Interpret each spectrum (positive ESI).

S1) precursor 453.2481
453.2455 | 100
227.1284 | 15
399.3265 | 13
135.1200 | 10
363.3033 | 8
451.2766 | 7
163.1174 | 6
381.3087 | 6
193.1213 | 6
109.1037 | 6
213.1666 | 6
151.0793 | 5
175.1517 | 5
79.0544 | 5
Best ion formula, uncertain: C22H38NaO8+. Eluted at 4.0 min.

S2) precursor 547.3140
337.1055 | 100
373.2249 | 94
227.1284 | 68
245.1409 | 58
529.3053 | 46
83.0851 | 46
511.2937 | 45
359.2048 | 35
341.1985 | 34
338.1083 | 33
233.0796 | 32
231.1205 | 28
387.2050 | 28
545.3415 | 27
Neutral losses: H2O to 529.3053, 2 H2O to 511.2937. Low-mass fragments fit 83.0851 C6H11+. Eluted at 4.0 min.

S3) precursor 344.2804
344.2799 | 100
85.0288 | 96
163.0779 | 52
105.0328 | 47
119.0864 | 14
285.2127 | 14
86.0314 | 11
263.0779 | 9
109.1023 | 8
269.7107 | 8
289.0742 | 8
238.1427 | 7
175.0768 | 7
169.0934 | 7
Composition C19H38NO4+; not identified further. Eluted at 4.2 min.

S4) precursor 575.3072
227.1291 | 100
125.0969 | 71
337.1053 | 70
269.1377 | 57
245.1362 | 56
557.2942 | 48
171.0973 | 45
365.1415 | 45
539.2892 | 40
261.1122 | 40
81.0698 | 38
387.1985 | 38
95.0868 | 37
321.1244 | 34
Composition C28H47O12+; not identified further. A better scan would help confirm this. Eluted at 4.1 min.

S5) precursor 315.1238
149.0599 | 100 <C9H9O2+ (C9H10O3 lost)>
105.0333 | 27 <C7H5O+>
298.2794 | 10
150.0621 | 8
263.0772 | 8
245.0646 | 7
245.1048 | 6
149.0239 | 5 <C8H5O3+ (C10H14O2 lost)>
95.0851 | 5 <C7H11+>
107.0884 | 5
83.0857 | 5 <C6H11+>
133.1013 | 5 <C10H13+ (C8H6O5 lost)>
231.0543 | 4
189.1123 | 4
Tentatively Diethylene glycol dibenzoate, O=C(OCCOCCOC(=O)c1ccccc1)c1ccccc1 or a related isomer (C18H18O5, [M+H]+). Confidence 0.58. Eluted at 4.3 min.
Chance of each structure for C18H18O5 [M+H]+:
- 45% Diethylene glycol dibenzoate, O=C(OCCOCCOC(=O)c1ccccc1)c1ccccc1
- 55% none of these

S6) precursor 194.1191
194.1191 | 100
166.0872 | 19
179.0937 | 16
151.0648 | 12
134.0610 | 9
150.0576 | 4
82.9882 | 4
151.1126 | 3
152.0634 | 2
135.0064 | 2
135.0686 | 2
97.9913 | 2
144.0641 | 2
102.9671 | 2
Tentatively Ethyl 4-(dimethylamino)benzoate, CCOC(=O)c1ccc(N(C)C)cc1 or a related isomer (C11H15NO2, [M+H]+). Eluted at 4.2 min.

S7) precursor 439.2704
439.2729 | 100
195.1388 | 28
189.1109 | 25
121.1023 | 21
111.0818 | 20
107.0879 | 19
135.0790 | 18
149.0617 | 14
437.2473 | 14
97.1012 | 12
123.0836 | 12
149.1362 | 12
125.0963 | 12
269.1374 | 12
Best ion formula, uncertain: C24H39O7+. Eluted at 4.1 min.

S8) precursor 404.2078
105.0695 | 100 <C8H9+>
121.0648 | 46 <C8H9O+>
93.0713 | 12 <C7H9+>
147.0646 | 10
267.1263 | 9
129.0573 | 9
387.1787 | 9
83.0480 | 8
85.0281 | 8 <C4H5O2+>
109.1019 | 8 <C8H13+>
106.0720 | 7
123.0802 | 7 <C8H11O+>
111.0450 | 5 <C6H7O2+>
334.8312 | 4
Best ion formula, uncertain: C22H30NO6+. Confidence 0.57. Eluted at 4.0 min.
Chance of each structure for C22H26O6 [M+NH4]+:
- 31% Cc1ccc(C2OC3COC(c4ccc(C)cc4)OC3C(C(O)CO)O2)cc1
- 69% none of these

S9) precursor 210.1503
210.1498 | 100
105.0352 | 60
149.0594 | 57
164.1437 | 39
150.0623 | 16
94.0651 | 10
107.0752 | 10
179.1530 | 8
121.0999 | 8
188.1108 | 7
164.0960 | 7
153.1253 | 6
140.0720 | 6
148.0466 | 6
Composition C12H20NO2+; not identified further. A better scan would help confirm this. Eluted at 4.3 min.

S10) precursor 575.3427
387.2396 | 100 <C20H35O7+ (C9H16O4 lost)>
227.1290 | 72 <C12H19O4+>
557.3350 | 60 <C29H49O10+ (H2O lost)>
369.2285 | 51 <C20H33O6+>
415.2345 | 49 <C21H35O8+ (C8H16O3 lost)>
539.3245 | 46 <C29H47O9+ (2 H2O lost)>
125.0961 | 44 <C8H13O+>
245.1401 | 41 <C12H21O5+>
189.1143 | 31
97.1015 | 30 <C7H13+>
171.1027 | 21 <C9H15O3+>
388.2445 | 15
540.3283 | 15
370.2334 | 14
Best ion formula, uncertain: C29H51O11+. Eluted at 4.4 min.

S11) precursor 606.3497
227.1278 | 100 <C12H19O4+>
171.1027 | 49 <C9H15O3+>
401.2196 | 48 <C20H33O8+>
125.0974 | 46 <C8H13O+>
571.3129 | 36 <C29H47O11+ (H2O + NH3 lost)>
383.2077 | 35 <C20H31O7+>
553.3027 | 28 <C29H45O10+ (2 H2O + NH3 lost)>
415.2395 | 24
189.1126 | 20 <C9H17O4+>
572.3172 | 20
213.1154 | 20 <C14H15NO+•>
97.1018 | 13 <C7H13+>
554.3137 | 13 <C29H46O10+•>
83.0852 | 12 <C6H11+>
Best ion formula, uncertain: C29H52NO12+. Eluted at 4.3 min.

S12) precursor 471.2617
227.1297 | 100 <C12H19O4+>
245.1411 | 27
163.1130 | 26 <C11H15O+>
453.2476 | 22
283.1548 | 17 <C15H23O5+ (C9H16O4 lost)>
228.1324 | 12
189.1120 | 12
135.1154 | 9
107.0852 | 9 <C8H11+>
81.0707 | 9 <C6H9+>
469.2320 | 8
145.1014 | 8 <C11H13+>
125.0971 | 7 <C8H13O+>
209.1184 | 7 <C12H17O3+>
Best ion formula, uncertain: C24H39O9+. Confidence 0.61. Eluted at 4.0 min.

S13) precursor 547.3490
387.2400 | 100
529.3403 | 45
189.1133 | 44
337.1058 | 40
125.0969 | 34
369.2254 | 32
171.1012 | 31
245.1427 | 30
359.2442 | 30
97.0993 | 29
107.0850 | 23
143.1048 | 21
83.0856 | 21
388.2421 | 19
Composition C28H51O10+; not identified further. A better scan would help confirm this. Eluted at 4.3 min.

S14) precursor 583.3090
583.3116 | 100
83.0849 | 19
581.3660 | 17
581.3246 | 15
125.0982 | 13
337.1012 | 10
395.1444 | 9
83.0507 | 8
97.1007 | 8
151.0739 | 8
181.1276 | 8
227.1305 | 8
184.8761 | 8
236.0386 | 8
Best ion formula, uncertain: C28H48NaO11+. This ion alone may not settle the call. Eluted at 4.2 min.

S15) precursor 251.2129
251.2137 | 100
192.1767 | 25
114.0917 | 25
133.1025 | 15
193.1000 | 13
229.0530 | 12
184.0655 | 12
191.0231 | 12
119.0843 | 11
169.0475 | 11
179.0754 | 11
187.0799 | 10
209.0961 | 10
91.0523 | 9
Best ion formula, uncertain: C15H27N2O+. A better scan would help confirm this. Eluted at 4.3 min.

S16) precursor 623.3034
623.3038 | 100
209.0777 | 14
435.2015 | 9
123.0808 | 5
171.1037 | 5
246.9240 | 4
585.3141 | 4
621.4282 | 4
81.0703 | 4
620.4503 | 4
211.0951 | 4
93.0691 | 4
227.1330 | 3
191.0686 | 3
Low-mass fragments fit 81.0703 C6H9+. Eluted at 4.3 min.

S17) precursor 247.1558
89.0231 | 100 <C3H5O3+ (C9H18O2 lost)>
117.0194 | 27 <C4H5O4+ (C8H18O lost)>
191.0930 | 12 <C8H15O5+ (C4H8 lost)>
99.0098 | 10
173.0809 | 10 <C8H13O4+ (C4H10O lost)>
124.0876 | 9
107.0347 | 8 <C3H7O4+ (C9H16O lost)>
135.0319 | 8
189.1188 | 8
145.0892 | 8
160.9932 | 8
112.9915 | 7
119.0235 | 7
193.1261 | 7
Likely formula C12H22O5 ([M+H]+, ion C12H23O5+). Confidence 0.83. Eluted at 4.1 min.
Chance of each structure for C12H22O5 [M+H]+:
- 31% butyl 2-(2-butoxy-2-oxoethoxy)acetate, CCCCOC(=O)COCC(=O)OCCCC
- 14% dibutyl (s)-malate, CCCCOC(=O)CC(O)C(=O)OCCCC
- 55% none of these

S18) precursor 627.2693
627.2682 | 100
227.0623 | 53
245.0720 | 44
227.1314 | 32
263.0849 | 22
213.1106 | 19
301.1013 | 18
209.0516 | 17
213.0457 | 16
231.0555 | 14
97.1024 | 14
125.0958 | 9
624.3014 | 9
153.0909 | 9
Low-mass fragments fit 97.1024 C7H13+. Eluted at 4.3 min.

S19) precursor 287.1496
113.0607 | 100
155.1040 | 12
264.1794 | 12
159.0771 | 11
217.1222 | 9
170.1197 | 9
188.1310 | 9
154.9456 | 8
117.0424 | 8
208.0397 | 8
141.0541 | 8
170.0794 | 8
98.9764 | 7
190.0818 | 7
Low-mass fragments fit 113.0607 C6H9O2+. Eluted at 3.9 min.

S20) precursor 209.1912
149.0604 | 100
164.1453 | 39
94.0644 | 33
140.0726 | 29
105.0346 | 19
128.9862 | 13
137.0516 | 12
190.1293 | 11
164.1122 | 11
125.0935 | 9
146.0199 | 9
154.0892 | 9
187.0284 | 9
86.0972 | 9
Composition C14H25O+; not identified further. A better scan would help confirm this. Much of the strong signal is not assigned to this ion. Eluted at 4.3 min.

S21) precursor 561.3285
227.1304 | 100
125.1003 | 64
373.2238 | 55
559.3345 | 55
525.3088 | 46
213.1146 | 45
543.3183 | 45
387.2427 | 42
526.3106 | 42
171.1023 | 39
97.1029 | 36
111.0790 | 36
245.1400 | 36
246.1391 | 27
Composition C28H49O11+; not identified further. A better scan would help confirm this. Eluted at 4.2 min.

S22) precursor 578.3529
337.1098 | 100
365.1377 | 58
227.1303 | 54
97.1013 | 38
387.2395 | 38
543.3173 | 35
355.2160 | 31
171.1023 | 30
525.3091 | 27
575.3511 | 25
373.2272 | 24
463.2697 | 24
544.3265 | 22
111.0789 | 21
Best ion formula, uncertain: C28H52NO11+. A better scan would help confirm this. Eluted at 4.2 min.

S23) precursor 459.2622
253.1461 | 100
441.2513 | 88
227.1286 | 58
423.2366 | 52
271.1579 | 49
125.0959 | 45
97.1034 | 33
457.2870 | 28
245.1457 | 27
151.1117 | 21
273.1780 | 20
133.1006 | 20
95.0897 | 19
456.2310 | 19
Neutral losses: H2O to 441.2513. Eluted at 4.0 min.

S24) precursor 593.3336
180.1028 | 100 <C10H14NO2+>
303.1734 | 90 <C17H23N2O3+>
124.0759 | 23 <C7H10NO+>
181.1067 | 22
227.1283 | 13 <C12H19O4+>
245.1440 | 12
304.1723 | 12 <C21H22NO+>
343.1657 | 9 <C19H23N2O4+>
136.0785 | 8
120.0807 | 8 <C8H10N+>
285.1622 | 7 <C17H21N2O2+>
439.2711 | 7 <C25H35N4O3+ (C8H10O3 lost)>
468.2462 | 7
469.2506 | 7 <C30H33N2O3+ (C3H12N2O3 lost)>
Tentatively Urobilinogen, CCC1=C(C)C(Cc2[nH]c(Cc3[nH]c(CC4NC(=O)C(C)=C4CC)c(C)c3CCC(=O)O)c(CCC(=O)O)c2C)NC1=O (C33H44N4O6, [M+H]+). Likely class: Tetrapyrroles and derivatives. Confidence 0.66. Eluted at 4.0 min.
Chance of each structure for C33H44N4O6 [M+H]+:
- 66% Urobilinogen, CCC1=C(C)C(Cc2[nH]c(Cc3[nH]c(CC4NC(=O)C(C)=C4CC)c(C)c3CCC(=O)O)c(CCC(=O)O)c2C)NC1=O
- 6% CCC1=C(C)C(Cc2[nH]c(Cc3[nH]c(CC4NC(=O)C(CC)=C4C)c(C)c3CCC(=O)O)c(CCC(=O)O)c2C)NC1=O
- 28% none of these

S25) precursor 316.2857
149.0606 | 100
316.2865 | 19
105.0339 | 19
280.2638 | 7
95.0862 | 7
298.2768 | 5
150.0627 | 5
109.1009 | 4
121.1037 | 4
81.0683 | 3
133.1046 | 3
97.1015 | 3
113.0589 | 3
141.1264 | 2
Best ion formula, uncertain: C18H38NO3+. Eluted at 4.2 min.

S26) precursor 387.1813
105.0698 | 100 <C8H9+>
121.0648 | 32 <C8H9O+>
229.1113 | 10
103.0539 | 10 <C8H7+>
93.0692 | 10
106.0739 | 8
91.0541 | 7 <C7H7+>
143.0720 | 4
243.1054 | 4
351.0148 | 4
277.2192 | 4
207.1499 | 4
86.0582 | 3
191.1844 | 3
Likely formula C22H26O6 ([M+H]+, ion C22H27O6+). A better scan would help confirm this. Confidence 0.89. Eluted at 4.0 min.
Chance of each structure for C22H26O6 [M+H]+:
- 39% Cc1ccc(C2OC3COC(c4ccc(C)cc4)OC3C(C(O)CO)O2)cc1
- 7% Cc1cccc(C2OC3COC(c4cccc(C)c4)OC3C(C(O)CO)O2)c1
- 5% Cc1ccc(C2OC3COC(c4ccccc4C)OC3C(C(O)CO)O2)cc1
- 49% none of these

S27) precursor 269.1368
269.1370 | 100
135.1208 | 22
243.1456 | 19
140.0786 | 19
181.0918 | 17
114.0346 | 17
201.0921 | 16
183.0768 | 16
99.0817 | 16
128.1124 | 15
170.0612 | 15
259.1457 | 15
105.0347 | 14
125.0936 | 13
Best ion formula, uncertain: C12H22NaO5+. This ion alone may not settle the call. Much of the strong signal is not assigned to this ion. Eluted at 4.1 min.

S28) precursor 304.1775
113.0595 | 100 <C6H9O2+ (C8H17NO4 lost)>
95.0869 | 23 <C7H11+>
114.0619 | 18
262.1328 | 11
289.1860 | 10
146.0582 | 9
207.1412 | 9
302.1607 | 9
122.9729 | 9
185.0197 | 9
247.1270 | 9
267.0490 | 8
143.1050 | 8
269.2083 | 8
Best ion formula, uncertain: C14H26NO6+. Confidence 0.59. Eluted at 4.0 min.
Chance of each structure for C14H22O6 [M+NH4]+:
- 38% C=C(C)C(=O)OCCOCCOCCOC(=O)C(=C)C
- 62% none of these

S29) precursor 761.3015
299.1407 | 100 <C17H19N2O3+>
475.1730 | 64 <C23H27N2O9+>
476.1787 | 23
300.1469 | 19
271.1459 | 9 <C16H19N2O2+>
225.1014 | 9
212.1325 | 7
240.1255 | 6 <C12H18NO4+>
255.1203 | 5 <C8H19N2O7+>
241.1269 | 4
226.1096 | 4 <C11H16NO4+>
211.0851 | 4
759.2936 | 4
239.1174 | 4
Best ion formula, uncertain: C39H45N4O12+. Confidence 0.73. Eluted at 4.2 min.
Chance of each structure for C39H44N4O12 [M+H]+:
- 27% Bilirubin glucuronide, C=CC1=C(C)C(=Cc2[nH]c(Cc3[nH]c(C=C4NC(=O)C(C)=C4C=C)c(C)c3CCC(=O)O)c(CCC(=O)OC3OC(C(=O)O)C(O)C(O)C3O)c2C)NC1=O
- 24% mono(glucosyluronic acid)bilirubin, C=CC1=C(C)C(=Cc2[nH]c(Cc3[nH]c(C=C4NC(=O)C(C)=C4C=C)c(C)c3CCC(=O)OC3OC(C(=O)O)C(O)C(O)C3O)c(CCC(=O)O)c2C)NC1=O
- 6% C=CC1=C(C)C(=Cc2[nH]c(Cc3[nH]c(C=C4NC(=O)C(C)=C4C=C)c(C)c3CCC(=O)OC3C(O)C(O)OC(C(=O)O)C3O)c(CCC(=O)O)c2C)NC1=O
- 6% C=CC1=C(C)C(=Cc2[nH]c(Cc3[nH]c(C=C4NC(=O)C(C)=C4C=C)c(C)c3CCC(=O)O)c(CCC(=O)OC3C(O)C(O)OC(C(=O)O)C3O)c2C)NC1=O
- 4% C=CC1=C(C)C(=Cc2[nH]c(Cc3[nH]c(C=C4NC(=O)C(C)=C4C=C)c(C)c3CCC(=O)O)c(CCC(=O)OC3C(O)OC(C(=O)O)C(O)C3O)c2C)NC1=O
- 33% none of these

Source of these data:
Species: Homo sapiens
Instrument: maXis
Material: stool
Extract: ethanol extraction
Recent antibiotic use: <1 month
Study: CMI - UVA Fecal Metabolomics 10.11.2018
